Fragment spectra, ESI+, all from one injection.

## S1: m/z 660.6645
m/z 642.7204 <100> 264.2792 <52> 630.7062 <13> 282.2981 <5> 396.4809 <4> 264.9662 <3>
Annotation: Ion formula C44H86NO2+; adduct and structure open. This scan alone may not settle the call. Much of the strong signal is not assigned to this ion. Retention 68.2 min.

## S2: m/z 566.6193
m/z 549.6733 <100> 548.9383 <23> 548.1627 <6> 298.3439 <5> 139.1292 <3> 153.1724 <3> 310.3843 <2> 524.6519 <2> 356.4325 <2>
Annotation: Tentative composition C38H80NO+. This scan alone may not settle the call. Retention 68.2 min.

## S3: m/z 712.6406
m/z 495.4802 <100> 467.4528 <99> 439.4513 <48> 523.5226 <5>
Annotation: Tentative composition C43H86NO6+. Retention 68.3 min.

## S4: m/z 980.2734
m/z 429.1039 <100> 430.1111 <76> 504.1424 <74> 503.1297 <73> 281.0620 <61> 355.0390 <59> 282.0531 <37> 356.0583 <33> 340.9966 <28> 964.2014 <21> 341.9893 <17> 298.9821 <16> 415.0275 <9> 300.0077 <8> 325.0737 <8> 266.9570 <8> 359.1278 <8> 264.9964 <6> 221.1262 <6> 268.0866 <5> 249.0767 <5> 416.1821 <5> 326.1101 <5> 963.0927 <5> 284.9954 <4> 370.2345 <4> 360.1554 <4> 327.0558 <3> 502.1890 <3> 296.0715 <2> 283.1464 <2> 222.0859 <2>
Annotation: Likely siloxane background ion. This scan alone may not settle the call. Estimated probability 0.93. Retention 68.4 min.

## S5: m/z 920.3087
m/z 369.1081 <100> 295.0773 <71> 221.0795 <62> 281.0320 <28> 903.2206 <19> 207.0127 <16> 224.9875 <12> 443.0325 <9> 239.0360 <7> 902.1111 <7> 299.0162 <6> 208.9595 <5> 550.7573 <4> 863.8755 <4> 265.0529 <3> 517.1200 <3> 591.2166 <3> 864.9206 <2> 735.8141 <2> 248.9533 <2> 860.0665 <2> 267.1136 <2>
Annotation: Likely siloxane background ion. This scan alone may not settle the call. Estimated probability 0.93. Retention 68.4 min.

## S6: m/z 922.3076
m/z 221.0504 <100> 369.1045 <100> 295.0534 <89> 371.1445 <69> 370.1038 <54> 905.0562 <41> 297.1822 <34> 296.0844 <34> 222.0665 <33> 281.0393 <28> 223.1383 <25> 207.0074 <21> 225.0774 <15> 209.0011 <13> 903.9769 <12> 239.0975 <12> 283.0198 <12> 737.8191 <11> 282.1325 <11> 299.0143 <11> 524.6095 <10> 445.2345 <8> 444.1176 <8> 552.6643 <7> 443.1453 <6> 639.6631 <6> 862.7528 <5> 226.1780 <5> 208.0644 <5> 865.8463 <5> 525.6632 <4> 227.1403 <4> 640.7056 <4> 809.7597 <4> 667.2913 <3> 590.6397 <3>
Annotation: Likely siloxane background ion. This scan alone may not settle the call. Estimated probability 0.93. Retention 68.4 min.

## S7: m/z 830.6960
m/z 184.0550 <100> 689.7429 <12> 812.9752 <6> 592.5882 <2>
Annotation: Tentative composition C48H97NO7P+. This scan alone may not settle the call. Much of the strong signal is not assigned to this ion. Retention 68.5 min.

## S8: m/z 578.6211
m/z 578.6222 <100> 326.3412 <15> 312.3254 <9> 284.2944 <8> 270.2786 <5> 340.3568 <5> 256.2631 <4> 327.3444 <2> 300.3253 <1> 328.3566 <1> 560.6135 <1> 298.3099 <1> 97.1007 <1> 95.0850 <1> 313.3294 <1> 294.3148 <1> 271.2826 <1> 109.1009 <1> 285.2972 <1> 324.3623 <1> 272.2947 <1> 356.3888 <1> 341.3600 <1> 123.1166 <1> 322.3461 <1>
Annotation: Likely formula C39H79NO ([M+H]+, ion C39H80NO+). Estimated probability 0.90. Retention 68.6 min.
Possible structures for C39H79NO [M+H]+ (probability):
- nonatriacontanamide, CCCCCCCCCCCCCCCCCCCCCCCCCCCCCCCCCCCCCCC(N)=O, p=0.09
- N-octadecylhenicosanamide, CCCCCCCCCCCCCCCCCCCCC(=O)NCCCCCCCCCCCCCCCCCC, p=0.06
- CCCCCCCCCCCCCCCCCCCCCC(=O)NCCCCCCCCCCCCCCCCC (in silico), p=0.04
- CCCCCCCCCCCCCCCCCCCNC(=O)CCCCCCCCCCCCCCCCCCC (in silico), p=0.04
- something else, p=0.77

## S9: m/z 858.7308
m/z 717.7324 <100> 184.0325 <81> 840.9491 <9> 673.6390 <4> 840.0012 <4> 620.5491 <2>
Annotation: Probably PC O-42:1, C50H100NO7P, as [M+H]+. This scan alone may not settle the call. Estimated probability 0.71. Retention 68.6 min.

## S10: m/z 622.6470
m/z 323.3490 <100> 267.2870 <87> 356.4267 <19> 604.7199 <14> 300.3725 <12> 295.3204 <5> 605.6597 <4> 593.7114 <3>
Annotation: Tentative composition C41H84NO2+. This scan alone may not settle the call. Much of the strong signal is not assigned to this ion. Retention 68.6 min.

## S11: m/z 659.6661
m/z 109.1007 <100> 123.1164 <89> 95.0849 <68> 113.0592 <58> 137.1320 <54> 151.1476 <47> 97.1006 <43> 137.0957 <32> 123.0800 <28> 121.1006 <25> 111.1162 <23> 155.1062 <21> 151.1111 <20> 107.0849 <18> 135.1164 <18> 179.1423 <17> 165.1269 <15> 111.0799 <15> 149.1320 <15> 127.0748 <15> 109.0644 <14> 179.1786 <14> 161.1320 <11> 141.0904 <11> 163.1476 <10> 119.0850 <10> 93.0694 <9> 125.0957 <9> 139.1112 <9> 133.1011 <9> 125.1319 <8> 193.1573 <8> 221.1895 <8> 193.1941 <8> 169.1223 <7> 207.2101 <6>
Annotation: Tentative composition C45H87O2+. This ion alone may not settle the call. Estimated probability 0.50. Retention 68.6 min.

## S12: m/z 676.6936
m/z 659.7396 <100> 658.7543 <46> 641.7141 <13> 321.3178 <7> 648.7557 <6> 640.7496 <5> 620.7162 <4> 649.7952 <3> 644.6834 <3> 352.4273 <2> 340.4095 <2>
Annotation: Tentative composition C45H90NO2+. This scan alone may not settle the call. Much of the strong signal is not assigned to this ion. Retention 68.8 min.

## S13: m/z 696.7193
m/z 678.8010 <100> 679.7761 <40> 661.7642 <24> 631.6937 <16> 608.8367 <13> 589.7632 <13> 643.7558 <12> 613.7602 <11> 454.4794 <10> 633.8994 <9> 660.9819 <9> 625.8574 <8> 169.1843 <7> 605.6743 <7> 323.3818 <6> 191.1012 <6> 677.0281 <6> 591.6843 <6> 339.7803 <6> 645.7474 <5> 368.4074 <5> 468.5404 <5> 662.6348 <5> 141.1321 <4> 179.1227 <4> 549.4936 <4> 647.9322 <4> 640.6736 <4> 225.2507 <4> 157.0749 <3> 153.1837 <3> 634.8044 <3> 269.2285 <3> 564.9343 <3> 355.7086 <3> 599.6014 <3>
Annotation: Likely inorganic or metal-containing ion. Estimated probability 0.65. Retention 68.9 min.

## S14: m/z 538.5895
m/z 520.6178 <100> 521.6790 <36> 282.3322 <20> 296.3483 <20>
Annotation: Tentative composition C36H76NO+. Retention 68.9 min.

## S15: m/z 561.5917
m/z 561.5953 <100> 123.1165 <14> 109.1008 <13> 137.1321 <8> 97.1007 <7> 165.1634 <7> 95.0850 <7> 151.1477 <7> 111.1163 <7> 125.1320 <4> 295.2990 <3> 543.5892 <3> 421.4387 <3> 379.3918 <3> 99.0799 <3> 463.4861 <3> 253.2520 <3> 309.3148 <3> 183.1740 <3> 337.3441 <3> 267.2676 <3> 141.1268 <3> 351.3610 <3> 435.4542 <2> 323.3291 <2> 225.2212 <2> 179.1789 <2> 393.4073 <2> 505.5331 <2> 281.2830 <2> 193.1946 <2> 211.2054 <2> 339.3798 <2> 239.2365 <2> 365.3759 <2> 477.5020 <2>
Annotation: Tentative composition C39H77O+. Estimated probability 0.57. Retention 69.0 min.
Possible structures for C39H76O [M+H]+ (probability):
- nonatriacont-30-en-2-one, CCCCCCCCC=CCCCCCCCCCCCCCCCCCCCCCCCCCCCC(C)=O, p=0.35
- something else, p=0.65

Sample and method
Sample origin: Homo sapiens
MS platform: LTQ Orbitrap Velos
Preparation in this study: MPLEx chloroform/methanol extraction, lipid (organic) phase analysed by LC-MS/MS on LTQ Orbitrap Velos, HSS T3 column, positive mode.
Time: 0 h
Treatment: icMERS-CoV infection
Method: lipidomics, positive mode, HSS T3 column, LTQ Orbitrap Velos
Extract: MPLEx chloroform phase (lipids)
Material: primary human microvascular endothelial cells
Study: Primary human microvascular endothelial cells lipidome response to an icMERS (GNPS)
